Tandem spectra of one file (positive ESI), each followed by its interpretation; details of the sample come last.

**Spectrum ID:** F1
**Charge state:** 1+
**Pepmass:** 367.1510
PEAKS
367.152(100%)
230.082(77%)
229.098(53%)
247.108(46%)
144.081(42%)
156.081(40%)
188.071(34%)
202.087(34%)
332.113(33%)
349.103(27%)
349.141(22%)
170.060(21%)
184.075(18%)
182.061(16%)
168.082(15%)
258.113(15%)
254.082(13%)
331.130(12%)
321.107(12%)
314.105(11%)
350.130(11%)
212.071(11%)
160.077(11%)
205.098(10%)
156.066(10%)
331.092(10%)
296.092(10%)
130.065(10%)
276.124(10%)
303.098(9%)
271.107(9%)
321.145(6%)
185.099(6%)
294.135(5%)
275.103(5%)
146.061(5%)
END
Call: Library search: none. Formula: undetermined. Low-mass fragments fit 168.082 C12H10N+, 156.081 C11H10N+, 156.066 C7H10NO3+, 144.081 C10H10N+, 130.065 C9H8N+. Retention time: 74 s.

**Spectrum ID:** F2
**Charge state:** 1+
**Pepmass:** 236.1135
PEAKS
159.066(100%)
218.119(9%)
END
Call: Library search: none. Formula: undetermined. Low-mass fragments fit 159.066 C7H11O4+. Retention time: 77 s.

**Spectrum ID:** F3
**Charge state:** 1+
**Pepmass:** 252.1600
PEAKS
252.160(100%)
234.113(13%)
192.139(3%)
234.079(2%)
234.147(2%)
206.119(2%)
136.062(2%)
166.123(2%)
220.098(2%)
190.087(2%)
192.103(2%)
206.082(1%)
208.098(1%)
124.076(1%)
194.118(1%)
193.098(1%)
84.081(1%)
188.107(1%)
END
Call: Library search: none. Formula: undetermined. Low-mass fragments fit 166.123 C10H16NO+. Retention time: 78 s.

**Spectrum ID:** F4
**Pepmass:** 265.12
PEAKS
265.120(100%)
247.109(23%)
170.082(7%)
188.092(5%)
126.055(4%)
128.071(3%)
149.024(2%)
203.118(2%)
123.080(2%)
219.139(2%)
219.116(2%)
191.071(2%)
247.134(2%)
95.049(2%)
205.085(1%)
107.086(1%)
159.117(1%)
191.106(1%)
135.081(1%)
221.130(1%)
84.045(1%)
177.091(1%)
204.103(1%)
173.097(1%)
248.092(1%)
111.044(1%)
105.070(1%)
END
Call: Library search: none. Formula: undetermined. Low-mass fragments fit 170.082 C8H12NO3+, 128.071 C6H10NO2+, 126.055 C6H8NO2+, 95.049 C6H7O+. Retention time: 79 s.

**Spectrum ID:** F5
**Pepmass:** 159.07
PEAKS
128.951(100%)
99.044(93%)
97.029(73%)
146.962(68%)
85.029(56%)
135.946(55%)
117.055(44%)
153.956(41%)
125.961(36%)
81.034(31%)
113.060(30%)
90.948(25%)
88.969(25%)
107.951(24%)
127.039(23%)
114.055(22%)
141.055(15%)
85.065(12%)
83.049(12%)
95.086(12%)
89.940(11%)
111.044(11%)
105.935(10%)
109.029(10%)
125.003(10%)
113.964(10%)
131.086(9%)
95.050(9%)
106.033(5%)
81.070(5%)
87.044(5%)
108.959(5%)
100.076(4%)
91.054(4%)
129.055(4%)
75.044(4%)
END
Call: Likely inorganic or metal-containing ion. This scan alone may not settle the call. Confidence 0.78. Retention time: 80 s.

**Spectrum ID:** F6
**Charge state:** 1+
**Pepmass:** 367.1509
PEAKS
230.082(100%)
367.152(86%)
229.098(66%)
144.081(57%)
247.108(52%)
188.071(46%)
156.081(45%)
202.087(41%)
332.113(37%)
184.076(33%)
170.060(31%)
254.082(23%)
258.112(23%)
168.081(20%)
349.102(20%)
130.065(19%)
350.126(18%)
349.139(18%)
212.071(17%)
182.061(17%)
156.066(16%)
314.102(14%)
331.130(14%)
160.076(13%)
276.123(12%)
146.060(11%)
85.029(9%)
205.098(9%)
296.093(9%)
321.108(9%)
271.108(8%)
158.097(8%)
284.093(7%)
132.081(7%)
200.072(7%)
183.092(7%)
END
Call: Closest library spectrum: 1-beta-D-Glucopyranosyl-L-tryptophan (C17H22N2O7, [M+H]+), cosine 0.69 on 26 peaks; too weak to name it. Formula: undetermined. Low-mass fragments fit 158.097 C11H12N+, 156.081 C11H10N+, 156.066 C7H10NO3+, 144.081 C10H10N+, 132.081 C9H10N+, 130.065 C9H8N+, 85.029 C4H5O2+. Retention time: 80 s.

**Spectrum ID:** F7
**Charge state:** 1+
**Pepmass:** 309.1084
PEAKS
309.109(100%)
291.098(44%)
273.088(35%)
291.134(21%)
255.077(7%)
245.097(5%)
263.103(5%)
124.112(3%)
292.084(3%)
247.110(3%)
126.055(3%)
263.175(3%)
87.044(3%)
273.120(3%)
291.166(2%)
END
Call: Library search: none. Formula: undetermined. Low-mass fragments fit 126.055 C6H8NO2+, 124.112 C8H14N+, 87.044 C4H7O2+. Retention time: 82 s.

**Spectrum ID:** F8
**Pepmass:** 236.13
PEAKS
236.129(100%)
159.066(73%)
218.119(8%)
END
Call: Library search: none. Formula: undetermined. Retention time: 82 s.

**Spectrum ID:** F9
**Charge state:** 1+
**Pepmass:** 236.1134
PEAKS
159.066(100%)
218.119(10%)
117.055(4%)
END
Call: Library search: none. Formula: undetermined. Low-mass fragments fit 159.066 C7H11O4+. Retention time: 83 s.

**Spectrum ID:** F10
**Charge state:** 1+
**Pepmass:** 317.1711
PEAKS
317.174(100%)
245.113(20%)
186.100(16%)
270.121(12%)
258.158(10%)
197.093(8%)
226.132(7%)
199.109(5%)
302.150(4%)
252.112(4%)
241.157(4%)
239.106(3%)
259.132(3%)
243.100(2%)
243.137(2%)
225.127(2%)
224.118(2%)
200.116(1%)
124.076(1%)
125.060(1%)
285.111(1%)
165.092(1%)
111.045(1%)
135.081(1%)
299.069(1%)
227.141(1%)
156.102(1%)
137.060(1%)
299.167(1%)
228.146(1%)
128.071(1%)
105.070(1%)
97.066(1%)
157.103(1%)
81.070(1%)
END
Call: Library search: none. Formula: undetermined. Low-mass fragments fit 165.092 C10H13O2+, 125.060 C7H9O2+, 124.076 C7H10NO+, 111.045 C6H7O2+. Retention time: 85 s.

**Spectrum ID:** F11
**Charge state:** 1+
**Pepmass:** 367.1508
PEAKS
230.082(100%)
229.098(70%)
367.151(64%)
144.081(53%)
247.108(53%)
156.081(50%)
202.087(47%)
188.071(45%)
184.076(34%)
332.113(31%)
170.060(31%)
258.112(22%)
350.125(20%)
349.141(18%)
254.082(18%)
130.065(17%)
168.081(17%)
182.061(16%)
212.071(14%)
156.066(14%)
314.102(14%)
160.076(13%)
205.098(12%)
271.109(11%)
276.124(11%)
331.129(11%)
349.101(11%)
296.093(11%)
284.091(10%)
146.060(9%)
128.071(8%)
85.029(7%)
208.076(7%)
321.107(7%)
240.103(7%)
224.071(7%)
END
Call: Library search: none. Formula: undetermined. Low-mass fragments fit 156.081 C11H10N+, 156.066 C7H10NO3+, 144.081 C10H10N+, 130.065 C9H8N+, 128.071 C6H10NO2+, 85.029 C4H5O2+. Retention time: 86 s.

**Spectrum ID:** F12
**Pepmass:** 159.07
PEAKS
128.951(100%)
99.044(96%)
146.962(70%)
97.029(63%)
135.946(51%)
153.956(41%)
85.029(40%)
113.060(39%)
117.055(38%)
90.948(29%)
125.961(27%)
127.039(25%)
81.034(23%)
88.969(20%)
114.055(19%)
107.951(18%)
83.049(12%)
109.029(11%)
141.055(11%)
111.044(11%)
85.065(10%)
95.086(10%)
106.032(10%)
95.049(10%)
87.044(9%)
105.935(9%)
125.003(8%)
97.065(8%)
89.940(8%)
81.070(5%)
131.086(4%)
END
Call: Likely inorganic or metal-containing ion. This scan alone may not settle the call. Confidence 0.78. Retention time: 87 s.

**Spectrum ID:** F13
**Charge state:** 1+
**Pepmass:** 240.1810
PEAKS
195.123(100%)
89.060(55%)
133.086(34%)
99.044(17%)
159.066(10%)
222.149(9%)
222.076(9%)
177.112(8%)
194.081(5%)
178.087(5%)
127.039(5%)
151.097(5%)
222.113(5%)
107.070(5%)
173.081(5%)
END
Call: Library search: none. Formula: undetermined. Low-mass fragments fit 151.097 C6H15O4+, 107.070 C4H11O3+. Retention time: 88 s.

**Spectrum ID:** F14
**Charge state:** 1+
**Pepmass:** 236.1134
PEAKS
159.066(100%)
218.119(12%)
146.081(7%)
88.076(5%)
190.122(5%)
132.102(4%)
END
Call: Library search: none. Formula: undetermined. Low-mass fragments fit 159.066 C7H11O4+, 146.081 C6H12NO3+, 88.076 C4H10NO+. Retention time: 90 s.

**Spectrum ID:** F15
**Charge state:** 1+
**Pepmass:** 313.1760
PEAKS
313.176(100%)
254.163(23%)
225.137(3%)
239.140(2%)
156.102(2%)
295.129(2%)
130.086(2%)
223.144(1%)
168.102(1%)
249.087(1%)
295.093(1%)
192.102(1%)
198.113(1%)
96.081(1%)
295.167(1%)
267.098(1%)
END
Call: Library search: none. Formula: undetermined. Low-mass fragments fit 168.102 C9H14NO2+, 156.102 C8H14NO2+, 130.086 C6H12NO2+. Retention time: 90 s.

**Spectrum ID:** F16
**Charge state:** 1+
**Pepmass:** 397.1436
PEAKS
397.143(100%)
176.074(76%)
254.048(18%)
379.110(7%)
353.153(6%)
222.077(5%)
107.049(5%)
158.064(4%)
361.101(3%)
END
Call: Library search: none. Formula: undetermined. Low-mass fragments fit 107.049 C7H7O+. Retention time: 91 s.

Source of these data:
Source given for the study: environmental samples
MS platform: Q Exactive
Preparation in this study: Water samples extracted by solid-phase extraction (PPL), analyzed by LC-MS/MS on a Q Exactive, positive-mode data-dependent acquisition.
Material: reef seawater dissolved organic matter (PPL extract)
Extract: solid-phase extraction (PPL)
Setting: coral reef, Moorea
Study: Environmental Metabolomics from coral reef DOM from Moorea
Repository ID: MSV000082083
